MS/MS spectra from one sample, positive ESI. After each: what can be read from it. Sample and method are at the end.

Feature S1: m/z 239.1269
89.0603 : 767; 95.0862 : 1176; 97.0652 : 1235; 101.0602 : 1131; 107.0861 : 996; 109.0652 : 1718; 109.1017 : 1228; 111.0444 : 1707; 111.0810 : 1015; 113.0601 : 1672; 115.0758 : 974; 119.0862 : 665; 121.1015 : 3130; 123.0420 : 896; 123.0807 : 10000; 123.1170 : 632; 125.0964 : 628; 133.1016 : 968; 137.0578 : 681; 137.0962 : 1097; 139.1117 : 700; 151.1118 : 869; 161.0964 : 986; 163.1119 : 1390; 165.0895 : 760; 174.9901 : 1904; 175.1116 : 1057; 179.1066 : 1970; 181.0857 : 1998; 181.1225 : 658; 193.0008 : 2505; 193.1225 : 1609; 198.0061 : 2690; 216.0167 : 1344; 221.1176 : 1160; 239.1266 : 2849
Ion C13H19O4+, likely [M+H]+ of C13H18O4; structure open. Confidence 0.82. RT 6.7 min.
Assigned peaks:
89.0603: C4H9O2+
95.0862: C7H11+
97.0652: C6H9O+
101.0602: C5H9O2+
107.0861: C8H11+
109.0652: C7H9O+
109.1017: C8H13+
111.0444: C6H7O2+
111.0810: C7H11O+
113.0601: C6H9O2+
115.0758: C6H11O2+
119.0862: C9H11+
125.0964: C8H13O+
133.1016: C10H13+
139.1117: C9H15O+
151.1118: C10H15O+ (loss of C3H4O3)
161.0964: C11H13O+ (loss of C2H6O3)
163.1119: C11H15O+ (loss of C2H4O3)
175.1116: C12H15O+ (loss of CH2O2 + H2O)
181.0857: C10H13O3+ (loss of C3H6O)
181.1225: C11H17O2+ (loss of C2H2O2)
193.1225: C12H17O2+ (loss of CH2O2)
221.1176: C13H17O3+ (loss of H2O)
239.1266: C13H19O4+ (precursor)

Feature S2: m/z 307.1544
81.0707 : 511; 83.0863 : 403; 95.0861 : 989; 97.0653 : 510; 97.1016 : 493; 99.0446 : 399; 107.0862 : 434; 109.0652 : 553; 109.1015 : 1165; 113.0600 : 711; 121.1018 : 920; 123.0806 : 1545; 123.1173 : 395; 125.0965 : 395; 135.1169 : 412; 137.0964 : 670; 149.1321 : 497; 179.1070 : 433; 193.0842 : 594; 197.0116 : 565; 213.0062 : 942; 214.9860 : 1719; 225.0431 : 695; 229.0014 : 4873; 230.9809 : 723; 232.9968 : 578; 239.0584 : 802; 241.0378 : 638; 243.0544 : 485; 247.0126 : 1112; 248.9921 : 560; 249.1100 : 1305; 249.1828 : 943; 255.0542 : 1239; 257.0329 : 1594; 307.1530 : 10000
Tentative composition C17H23O5+. Possibly formed in the source. RT 6.8 min.

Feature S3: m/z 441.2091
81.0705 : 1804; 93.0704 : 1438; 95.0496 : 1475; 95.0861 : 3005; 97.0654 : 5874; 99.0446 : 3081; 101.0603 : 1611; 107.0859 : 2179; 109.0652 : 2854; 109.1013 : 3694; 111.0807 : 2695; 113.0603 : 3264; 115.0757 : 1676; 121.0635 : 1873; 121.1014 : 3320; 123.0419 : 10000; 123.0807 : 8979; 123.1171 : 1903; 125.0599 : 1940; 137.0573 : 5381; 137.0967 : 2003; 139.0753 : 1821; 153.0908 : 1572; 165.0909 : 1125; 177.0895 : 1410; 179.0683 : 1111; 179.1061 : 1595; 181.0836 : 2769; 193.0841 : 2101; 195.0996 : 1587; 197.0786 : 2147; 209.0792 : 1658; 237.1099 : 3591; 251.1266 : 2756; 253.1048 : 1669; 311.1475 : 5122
Small ions: 125.0599 C7H9O2+, 115.0757 C6H11O2+, 113.0603 C6H9O2+, 111.0807 C7H11O+, 109.1013 C8H13+, 109.0652 C7H9O+, 107.0859 C8H11+, 101.0603 C5H9O2+, 99.0446 C5H7O2+, 97.0654 C6H9O+, 95.0861 C7H11+, 95.0496 C6H7O+, 93.0704 C7H9+, 81.0705 C6H9+. Tentative formulas, best first: C20H34NaO9+ 0.33. RT 6.8 min.

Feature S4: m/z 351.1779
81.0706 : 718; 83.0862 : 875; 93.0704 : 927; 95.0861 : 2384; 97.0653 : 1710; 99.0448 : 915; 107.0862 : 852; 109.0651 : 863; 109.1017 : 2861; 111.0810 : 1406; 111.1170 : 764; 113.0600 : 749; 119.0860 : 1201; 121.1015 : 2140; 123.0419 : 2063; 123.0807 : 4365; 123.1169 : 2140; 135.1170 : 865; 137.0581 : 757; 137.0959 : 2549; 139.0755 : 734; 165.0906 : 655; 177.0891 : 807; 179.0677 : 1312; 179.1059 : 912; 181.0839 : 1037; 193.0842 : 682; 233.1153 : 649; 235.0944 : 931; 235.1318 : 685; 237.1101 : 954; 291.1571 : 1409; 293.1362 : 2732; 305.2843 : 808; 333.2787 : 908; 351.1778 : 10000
Tentative composition C17H28NaO6+. Another ion of the same compound would help confirm this. Confidence 0.77. RT 6.8 min.
Assigned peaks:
81.0706: C6H9+
83.0862: C6H11+
93.0704: C7H9+
95.0861: C7H11+
97.0653: C6H9O+
99.0448: C5H7O2+
107.0862: C8H11+
109.0651: C7H9O+
109.1017: C8H13+
111.0810: C7H11O+
111.1170: C8H15+
113.0600: C6H9O2+
119.0860: C9H11+
135.1170: C10H15+
139.0755: C8H11O2+
165.0906: C10H13O2+
177.0891: C9H14NaO2+
179.0677: C8H12NaO3+
181.0839: C8H14NaO3+
193.0842: C9H14NaO3+
233.1153: C12H18NaO3+
235.0944: C11H16NaO4+
235.1318: C12H20NaO3+
237.1101: C11H18NaO4+
291.1571: C15H24NaO4+ (loss of C2H4O2)
293.1362: C14H22NaO5+ (loss of C3H6O)
351.1778: C17H28NaO6+ (precursor)

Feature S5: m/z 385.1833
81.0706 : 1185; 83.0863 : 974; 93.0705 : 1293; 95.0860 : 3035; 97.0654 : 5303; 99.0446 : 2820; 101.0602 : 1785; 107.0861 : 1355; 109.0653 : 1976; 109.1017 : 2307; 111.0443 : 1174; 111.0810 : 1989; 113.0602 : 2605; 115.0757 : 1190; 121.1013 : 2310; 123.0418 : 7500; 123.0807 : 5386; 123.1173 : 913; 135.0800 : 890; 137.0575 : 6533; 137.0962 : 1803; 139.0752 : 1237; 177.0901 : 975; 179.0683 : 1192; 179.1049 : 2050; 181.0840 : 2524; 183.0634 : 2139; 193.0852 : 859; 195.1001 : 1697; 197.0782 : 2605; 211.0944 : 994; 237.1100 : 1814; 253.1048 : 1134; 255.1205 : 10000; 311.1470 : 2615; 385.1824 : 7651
Tentative composition C17H30NaO8+. Another ion of the same compound would help confirm this. Confidence 0.72. RT 6.8 min.
Assigned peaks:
81.0706: C6H9+
83.0863: C6H11+
93.0705: C7H9+
95.0860: C7H11+
97.0654: C6H9O+
99.0446: C5H7O2+
101.0602: C5H9O2+
107.0861: C8H11+
109.0653: C7H9O+
109.1017: C8H13+
111.0443: C6H7O2+
111.0810: C7H11O+
113.0602: C6H9O2+
115.0757: C6H11O2+
135.0800: C9H11O+
139.0752: C8H11O2+
179.0683: C8H12NaO3+
181.0840: C8H14NaO3+
183.0634: C7H12NaO4+
195.1001: C9H16NaO3+
197.0782: C8H14NaO4+
211.0944: C9H16NaO4+
237.1100: C11H18NaO4+
253.1048: C11H18NaO5+
255.1205: C11H20NaO5+
311.1470: C14H24NaO6+ (loss of C3H6O2)
385.1824: C17H30NaO8+ (precursor)

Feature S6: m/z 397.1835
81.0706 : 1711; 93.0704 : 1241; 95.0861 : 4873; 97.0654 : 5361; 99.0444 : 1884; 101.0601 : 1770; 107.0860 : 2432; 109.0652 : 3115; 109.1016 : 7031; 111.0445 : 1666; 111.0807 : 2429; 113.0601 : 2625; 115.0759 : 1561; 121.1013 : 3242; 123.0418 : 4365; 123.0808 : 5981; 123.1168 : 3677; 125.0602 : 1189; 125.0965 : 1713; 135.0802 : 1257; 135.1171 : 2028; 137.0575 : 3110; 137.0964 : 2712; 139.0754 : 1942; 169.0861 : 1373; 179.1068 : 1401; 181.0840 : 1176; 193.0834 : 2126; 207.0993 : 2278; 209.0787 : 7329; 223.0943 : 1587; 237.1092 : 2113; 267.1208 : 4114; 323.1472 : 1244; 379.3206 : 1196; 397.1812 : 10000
Small ions: 135.1171 C10H15+, 125.0965 C8H13O+, 125.0602 C7H9O2+, 115.0759 C6H11O2+, 113.0601 C6H9O2+, 111.0807 C7H11O+, 111.0445 C6H7O2+, 109.1016 C8H13+, 109.0652 C7H9O+, 107.0860 C8H11+, 101.0601 C5H9O2+, 99.0444 C5H7O2+, 97.0654 C6H9O+, 95.0861 C7H11+, 93.0704 C7H9+, 81.0706 C6H9+. Tentative formulas, best first: C18H30NaO8+ 0.16. RT 6.8 min.

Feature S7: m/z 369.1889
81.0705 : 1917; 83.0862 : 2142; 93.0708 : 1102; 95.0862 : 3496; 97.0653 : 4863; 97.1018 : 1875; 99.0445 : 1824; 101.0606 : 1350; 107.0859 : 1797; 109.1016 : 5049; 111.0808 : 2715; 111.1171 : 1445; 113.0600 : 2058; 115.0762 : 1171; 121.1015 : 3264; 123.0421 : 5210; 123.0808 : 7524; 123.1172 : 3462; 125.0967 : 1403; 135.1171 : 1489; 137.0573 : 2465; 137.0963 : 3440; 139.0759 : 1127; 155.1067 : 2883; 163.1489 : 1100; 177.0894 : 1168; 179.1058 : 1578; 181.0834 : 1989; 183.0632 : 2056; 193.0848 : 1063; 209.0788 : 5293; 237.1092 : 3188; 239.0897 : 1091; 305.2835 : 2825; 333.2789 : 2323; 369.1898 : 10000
Ion C17H30NaO7+, likely [M+Na]+ of C17H30O7; structure open. Confidence 0.76. RT 6.9 min.
Assigned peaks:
81.0705: C6H9+
83.0862: C6H11+
93.0708: C7H9+
95.0862: C7H11+
97.0653: C6H9O+
97.1018: C7H13+
99.0445: C5H7O2+
101.0606: C5H9O2+
107.0859: C8H11+
109.1016: C8H13+
111.0808: C7H11O+
111.1171: C8H15+
113.0600: C6H9O2+
115.0762: C6H11O2+
125.0967: C8H13O+
135.1171: C10H15+
139.0759: C8H11O2+
155.1067: C9H15O2+
163.1489: C12H19+
177.0894: C9H14NaO2+
181.0834: C8H14NaO3+
183.0632: C7H12NaO4+
193.0848: C9H14NaO3+
209.0788: C9H14NaO4+
239.0897: C10H16NaO5+
369.1898: C17H30NaO7+ (precursor)

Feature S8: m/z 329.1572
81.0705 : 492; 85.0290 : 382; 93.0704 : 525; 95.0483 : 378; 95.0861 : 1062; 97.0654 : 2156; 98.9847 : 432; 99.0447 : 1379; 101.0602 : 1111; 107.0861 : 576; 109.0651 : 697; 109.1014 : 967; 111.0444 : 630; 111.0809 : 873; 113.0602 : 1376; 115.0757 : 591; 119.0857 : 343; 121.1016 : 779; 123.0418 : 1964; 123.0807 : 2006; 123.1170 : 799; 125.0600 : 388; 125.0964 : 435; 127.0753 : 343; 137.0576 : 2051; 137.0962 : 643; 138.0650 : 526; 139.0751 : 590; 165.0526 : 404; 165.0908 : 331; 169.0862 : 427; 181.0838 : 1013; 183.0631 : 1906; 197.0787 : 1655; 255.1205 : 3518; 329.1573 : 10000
Tentative composition C14H26NaO7+. Another ion of the same compound would help confirm this. Confidence 0.84. RT 7.0 min.
Assigned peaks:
81.0705: C6H9+
85.0290: C4H5O2+
93.0704: C7H9+
95.0861: C7H11+
97.0654: C6H9O+
99.0447: C5H7O2+
101.0602: C5H9O2+
107.0861: C8H11+
109.0651: C7H9O+
109.1014: C8H13+
111.0444: C6H7O2+
111.0809: C7H11O+
113.0602: C6H9O2+
115.0757: C6H11O2+
119.0857: C9H11+
125.0600: C7H9O2+
125.0964: C8H13O+
127.0753: C7H11O2+
139.0751: C8H11O2+
165.0526: C7H10NaO3+
165.0908: C10H13O2+
169.0862: C9H13O3+
181.0838: C8H14NaO3+
183.0631: C7H12NaO4+
197.0787: C8H14NaO4+
255.1205: C11H20NaO5+ (loss of C3H6O2)
329.1573: C14H26NaO7+ (precursor)

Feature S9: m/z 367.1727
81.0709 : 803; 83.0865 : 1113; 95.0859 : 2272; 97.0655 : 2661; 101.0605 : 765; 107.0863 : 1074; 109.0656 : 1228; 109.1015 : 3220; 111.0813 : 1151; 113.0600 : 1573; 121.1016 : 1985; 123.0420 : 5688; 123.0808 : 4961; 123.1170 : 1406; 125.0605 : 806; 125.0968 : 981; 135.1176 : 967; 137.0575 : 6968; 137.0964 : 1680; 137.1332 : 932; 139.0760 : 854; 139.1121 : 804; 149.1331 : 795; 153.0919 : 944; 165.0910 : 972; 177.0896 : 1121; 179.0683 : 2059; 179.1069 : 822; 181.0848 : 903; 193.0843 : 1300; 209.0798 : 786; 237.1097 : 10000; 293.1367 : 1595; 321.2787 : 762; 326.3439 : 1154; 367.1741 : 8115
Tentative composition C17H28NaO7+. Confidence 0.76. RT 7.0 min.
Assigned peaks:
81.0709: C6H9+
83.0865: C6H11+
95.0859: C7H11+
97.0655: C6H9O+
101.0605: C5H9O2+
107.0863: C8H11+
109.0656: C7H9O+
109.1015: C8H13+
111.0813: C7H11O+
113.0600: C6H9O2+
125.0605: C7H9O2+
125.0968: C8H13O+
135.1176: C10H15+
137.1332: C10H17+
139.0760: C8H11O2+
139.1121: C9H15O+
149.1331: C11H17+
153.0919: C9H13O2+
165.0910: C10H13O2+
177.0896: C9H14NaO2+
179.0683: C8H12NaO3+
181.0848: C8H14NaO3+
193.0843: C9H14NaO3+
209.0798: C9H14NaO4+
237.1097: C11H18NaO4+
293.1367: C14H22NaO5+ (loss of C3H6O2)
367.1741: C17H28NaO7+ (precursor)

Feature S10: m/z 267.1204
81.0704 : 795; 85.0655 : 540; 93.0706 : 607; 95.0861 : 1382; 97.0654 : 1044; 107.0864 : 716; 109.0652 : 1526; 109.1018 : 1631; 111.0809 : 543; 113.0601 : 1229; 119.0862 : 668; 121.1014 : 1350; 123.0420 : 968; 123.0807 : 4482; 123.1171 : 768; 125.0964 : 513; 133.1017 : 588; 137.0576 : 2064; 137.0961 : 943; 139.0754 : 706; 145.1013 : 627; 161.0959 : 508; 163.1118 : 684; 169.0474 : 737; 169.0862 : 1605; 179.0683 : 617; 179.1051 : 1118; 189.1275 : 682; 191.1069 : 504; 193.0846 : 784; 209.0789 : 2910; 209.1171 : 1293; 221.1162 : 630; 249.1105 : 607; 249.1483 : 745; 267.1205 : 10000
Ion C12H20NaO5+, likely [M+Na]+ of C12H20O5; structure open. Confidence 0.81. RT 7.1 min.
Assigned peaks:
81.0704: C6H9+
85.0655: C5H9O+
93.0706: C7H9+
95.0861: C7H11+
97.0654: C6H9O+
107.0864: C8H11+
109.0652: C7H9O+
109.1018: C8H13+
111.0809: C7H11O+
113.0601: C6H9O2+
119.0862: C9H11+
125.0964: C8H13O+
133.1017: C10H13+
139.0754: C8H11O2+
145.1013: C11H13+
161.0959: C11H13O+
163.1118: C11H15O+
169.0474: C6H10NaO4+ (loss of C6H10O)
169.0862: C9H13O3+ (loss of C3H7NaO2)
179.0683: C8H12NaO3+ (loss of C4H8O2)
191.1069: C12H15O2+ (loss of H5NaO3)
193.0846: C9H14NaO3+ (loss of C3H6O2)
209.0789: C9H14NaO4+ (loss of C3H6O)
209.1171: C12H17O3+ (loss of H3NaO2)
221.1162: C11H18NaO3+ (loss of CH2O2)
249.1105: C12H18NaO4+ (loss of H2O)
267.1205: C12H20NaO5+ (precursor)

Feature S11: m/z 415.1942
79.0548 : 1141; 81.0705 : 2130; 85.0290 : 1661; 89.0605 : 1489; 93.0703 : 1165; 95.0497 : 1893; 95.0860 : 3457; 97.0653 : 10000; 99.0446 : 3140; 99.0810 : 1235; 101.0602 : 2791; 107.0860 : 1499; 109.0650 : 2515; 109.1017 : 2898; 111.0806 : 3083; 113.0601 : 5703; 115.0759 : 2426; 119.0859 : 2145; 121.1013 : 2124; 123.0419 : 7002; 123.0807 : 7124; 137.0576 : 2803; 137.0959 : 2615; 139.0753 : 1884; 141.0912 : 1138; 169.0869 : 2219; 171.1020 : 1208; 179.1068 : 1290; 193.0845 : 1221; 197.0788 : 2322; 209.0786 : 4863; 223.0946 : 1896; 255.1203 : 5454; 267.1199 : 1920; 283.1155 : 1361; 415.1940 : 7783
Ion C18H32NaO9+, likely [M+Na]+ of C18H32O9; structure open. A better scan would help confirm this. Confidence 0.73. RT 7.1 min.
Assigned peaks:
79.0548: C6H7+
81.0705: C6H9+
85.0290: C4H5O2+
89.0605: C4H9O2+
93.0703: C7H9+
95.0497: C6H7O+
95.0860: C7H11+
97.0653: C6H9O+
99.0446: C5H7O2+
99.0810: C6H11O+
101.0602: C5H9O2+
107.0860: C8H11+
109.0650: C7H9O+
109.1017: C8H13+
111.0806: C7H11O+
113.0601: C6H9O2+
115.0759: C6H11O2+
119.0859: C9H11+
139.0753: C8H11O2+
141.0912: C8H13O2+
169.0869: C9H13O3+
171.1020: C9H15O3+
193.0845: C9H14NaO3+
197.0788: C8H14NaO4+
209.0786: C9H14NaO4+
223.0946: C10H16NaO4+
255.1203: C11H20NaO5+
267.1199: C12H20NaO5+
283.1155: C12H20NaO6+
415.1940: C18H32NaO9+ (precursor)

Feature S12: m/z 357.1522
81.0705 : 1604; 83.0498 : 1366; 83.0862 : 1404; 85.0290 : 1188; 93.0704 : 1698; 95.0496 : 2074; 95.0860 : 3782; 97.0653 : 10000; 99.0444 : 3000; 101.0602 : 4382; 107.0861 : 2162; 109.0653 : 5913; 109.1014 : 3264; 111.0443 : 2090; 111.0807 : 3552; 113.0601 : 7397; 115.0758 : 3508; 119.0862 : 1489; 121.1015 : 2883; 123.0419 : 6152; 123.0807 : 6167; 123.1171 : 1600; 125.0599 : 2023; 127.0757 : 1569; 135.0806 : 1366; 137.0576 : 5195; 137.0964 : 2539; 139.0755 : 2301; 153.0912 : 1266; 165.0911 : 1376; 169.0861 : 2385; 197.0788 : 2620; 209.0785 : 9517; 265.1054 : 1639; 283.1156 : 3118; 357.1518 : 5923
Tentative composition C15H26NaO8+. Another ion of the same compound would help confirm this. Confidence 0.72. RT 7.2 min.
Assigned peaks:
81.0705: C6H9+
83.0498: C5H7O+
83.0862: C6H11+
85.0290: C4H5O2+
93.0704: C7H9+
95.0496: C6H7O+
95.0860: C7H11+
97.0653: C6H9O+
99.0444: C5H7O2+
101.0602: C5H9O2+
107.0861: C8H11+
109.0653: C7H9O+
109.1014: C8H13+
111.0443: C6H7O2+
111.0807: C7H11O+
113.0601: C6H9O2+
115.0758: C6H11O2+
119.0862: C9H11+
125.0599: C7H9O2+
127.0757: C7H11O2+
135.0806: C9H11O+
139.0755: C8H11O2+
153.0912: C9H13O2+
165.0911: C10H13O2+
169.0861: C9H13O3+
197.0788: C8H14NaO4+
209.0785: C9H14NaO4+
265.1054: C12H18NaO5+ (loss of C3H8O3)
283.1156: C12H20NaO6+ (loss of C3H6O2)
357.1518: C15H26NaO8+ (precursor)

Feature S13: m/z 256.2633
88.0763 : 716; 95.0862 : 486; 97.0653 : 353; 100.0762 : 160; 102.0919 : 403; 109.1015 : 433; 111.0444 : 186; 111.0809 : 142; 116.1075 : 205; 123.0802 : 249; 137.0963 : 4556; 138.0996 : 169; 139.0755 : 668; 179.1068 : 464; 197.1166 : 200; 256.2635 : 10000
The ion is C16H34NO+. RT 7.2 min.

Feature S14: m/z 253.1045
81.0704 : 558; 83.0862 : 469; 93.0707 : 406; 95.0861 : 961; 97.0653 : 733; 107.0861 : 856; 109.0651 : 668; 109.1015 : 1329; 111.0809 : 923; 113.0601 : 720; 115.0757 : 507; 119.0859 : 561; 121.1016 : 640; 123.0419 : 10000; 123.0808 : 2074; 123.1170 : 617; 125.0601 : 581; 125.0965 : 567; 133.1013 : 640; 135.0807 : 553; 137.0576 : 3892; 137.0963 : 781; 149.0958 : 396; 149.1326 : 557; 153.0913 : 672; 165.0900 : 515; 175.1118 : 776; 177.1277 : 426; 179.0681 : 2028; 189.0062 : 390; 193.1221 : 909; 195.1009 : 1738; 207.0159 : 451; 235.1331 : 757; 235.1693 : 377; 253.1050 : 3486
Tentative composition C11H18NaO5+. Confidence 0.56. RT 7.2 min.
Assigned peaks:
81.0704: C6H9+
83.0862: C6H11+
93.0707: C7H9+
95.0861: C7H11+
97.0653: C6H9O+
107.0861: C8H11+
109.0651: C7H9O+
109.1015: C8H13+
111.0809: C7H11O+
113.0601: C6H9O2+
115.0757: C6H11O2+
119.0859: C9H11+
125.0601: C7H9O2+
125.0965: C8H13O+
133.1013: C10H13+
135.0807: C9H11O+
153.0913: C9H13O2+
179.0681: C8H12NaO3+ (loss of C3H6O2)
253.1050: C11H18NaO5+ (precursor)

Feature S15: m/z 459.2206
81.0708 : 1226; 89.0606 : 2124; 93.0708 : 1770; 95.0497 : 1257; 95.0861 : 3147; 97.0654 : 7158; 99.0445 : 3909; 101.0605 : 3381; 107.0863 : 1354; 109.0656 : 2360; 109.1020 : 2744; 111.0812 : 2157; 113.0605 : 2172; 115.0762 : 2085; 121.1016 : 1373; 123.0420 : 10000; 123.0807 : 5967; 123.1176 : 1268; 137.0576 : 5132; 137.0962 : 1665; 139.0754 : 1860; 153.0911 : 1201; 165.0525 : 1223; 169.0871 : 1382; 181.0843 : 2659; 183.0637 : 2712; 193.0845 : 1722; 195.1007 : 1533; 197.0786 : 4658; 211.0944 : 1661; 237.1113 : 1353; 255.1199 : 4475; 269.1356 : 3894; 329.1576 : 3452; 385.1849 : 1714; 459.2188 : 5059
Tentative composition C20H36NaO10+. Another ion of the same compound would help confirm this. Confidence 0.69. RT 7.3 min.
Assigned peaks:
81.0708: C6H9+
89.0606: C4H9O2+
93.0708: C7H9+
95.0497: C6H7O+
95.0861: C7H11+
97.0654: C6H9O+
99.0445: C5H7O2+
101.0605: C5H9O2+
107.0863: C8H11+
109.0656: C7H9O+
109.1020: C8H13+
111.0812: C7H11O+
113.0605: C6H9O2+
115.0762: C6H11O2+
139.0754: C8H11O2+
153.0911: C9H13O2+
165.0525: C7H10NaO3+
169.0871: C9H13O3+
181.0843: C8H14NaO3+
183.0637: C7H12NaO4+
193.0845: C9H14NaO3+
197.0786: C8H14NaO4+
211.0944: C9H16NaO4+
255.1199: C11H20NaO5+
269.1356: C12H22NaO5+
329.1576: C14H26NaO7+
385.1849: C17H30NaO8+ (loss of C3H6O2)
459.2188: C20H36NaO10+ (precursor)

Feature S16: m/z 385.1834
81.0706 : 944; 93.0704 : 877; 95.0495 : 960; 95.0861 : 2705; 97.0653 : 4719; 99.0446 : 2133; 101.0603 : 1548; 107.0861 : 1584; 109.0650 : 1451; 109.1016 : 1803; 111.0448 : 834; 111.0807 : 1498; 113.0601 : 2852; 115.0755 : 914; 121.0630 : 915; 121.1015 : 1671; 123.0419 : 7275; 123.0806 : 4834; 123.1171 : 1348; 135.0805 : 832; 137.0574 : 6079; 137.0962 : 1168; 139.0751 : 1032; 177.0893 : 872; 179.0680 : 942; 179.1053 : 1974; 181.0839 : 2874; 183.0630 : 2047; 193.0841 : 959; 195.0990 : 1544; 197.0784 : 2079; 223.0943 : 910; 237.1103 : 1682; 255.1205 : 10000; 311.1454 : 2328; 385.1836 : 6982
Tentative composition C17H30NaO8+. Another ion of the same compound would help confirm this. Confidence 0.68. RT 7.3 min.
Assigned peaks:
81.0706: C6H9+
93.0704: C7H9+
95.0495: C6H7O+
95.0861: C7H11+
97.0653: C6H9O+
99.0446: C5H7O2+
101.0603: C5H9O2+
107.0861: C8H11+
109.0650: C7H9O+
109.1016: C8H13+
111.0448: C6H7O2+
111.0807: C7H11O+
113.0601: C6H9O2+
115.0755: C6H11O2+
121.0630: C6H10NaO+
135.0805: C9H11O+
139.0751: C8H11O2+
177.0893: C9H14NaO2+
179.0680: C8H12NaO3+
181.0839: C8H14NaO3+
183.0630: C7H12NaO4+
193.0841: C9H14NaO3+
195.0990: C9H16NaO3+
197.0784: C8H14NaO4+
223.0943: C10H16NaO4+
237.1103: C11H18NaO4+
255.1205: C11H20NaO5+
385.1836: C17H30NaO8+ (precursor)

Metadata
Mass spectrometer: Q Exactive
This injection: method: C18 reverse phase, ESI positive, Q Exactive, microflow; run type: blank
Project: 09182020 Mouse diet study microflow
Tags: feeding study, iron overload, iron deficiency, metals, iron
